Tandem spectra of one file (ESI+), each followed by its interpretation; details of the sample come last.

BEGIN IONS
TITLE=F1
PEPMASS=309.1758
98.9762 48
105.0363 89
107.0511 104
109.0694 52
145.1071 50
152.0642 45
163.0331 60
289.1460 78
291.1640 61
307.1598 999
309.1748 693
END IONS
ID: Ranked ion formulas (unconfirmed): C15H25N4OS+, score 0.52. The first would be C15H24N4OS as [M+H]+. Under C15H25N4OS+: main product ions: 291.1640 C15H23N4S+, 163.0331 C8H7N2S+, 145.1071 C5H13N4O+, 105.0363 C4H9OS+. tR 3.6 min.

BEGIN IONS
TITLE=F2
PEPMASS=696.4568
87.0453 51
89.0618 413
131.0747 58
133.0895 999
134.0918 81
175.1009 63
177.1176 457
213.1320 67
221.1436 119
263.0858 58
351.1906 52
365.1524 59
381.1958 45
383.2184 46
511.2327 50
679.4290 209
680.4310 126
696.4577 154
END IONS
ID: Mass differences fit NH3 to 679.4290. By mass alone: 87.0453 C4H7O2+. tR 3.5 min.

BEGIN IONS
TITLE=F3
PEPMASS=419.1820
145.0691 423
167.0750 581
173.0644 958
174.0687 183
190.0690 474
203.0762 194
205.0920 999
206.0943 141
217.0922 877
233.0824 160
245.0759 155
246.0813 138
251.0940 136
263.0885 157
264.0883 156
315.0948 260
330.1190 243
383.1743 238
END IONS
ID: Ranked ion formulas (unconfirmed): C22H25F2N2O4+, score 0.87. The first would be C22H24F2N2O4 as [M+H]+. Under C22H25F2N2O4+: fragments: 315.0948 C17H13F2N2O2+, 263.0885 C15H13F2O2+, 233.0824 C13H13O4+, 190.0690 C8H10F2NO2+. tR 3.5 min.

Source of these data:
Organism or sample type: Homo sapiens
Mass spectrometer: maXis
Preparation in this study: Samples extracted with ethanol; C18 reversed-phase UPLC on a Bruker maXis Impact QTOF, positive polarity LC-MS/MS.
Clinical group: healthy late preterm infant
Method: C18 RP-UPLC maXis Impact positive mode
Material: feces
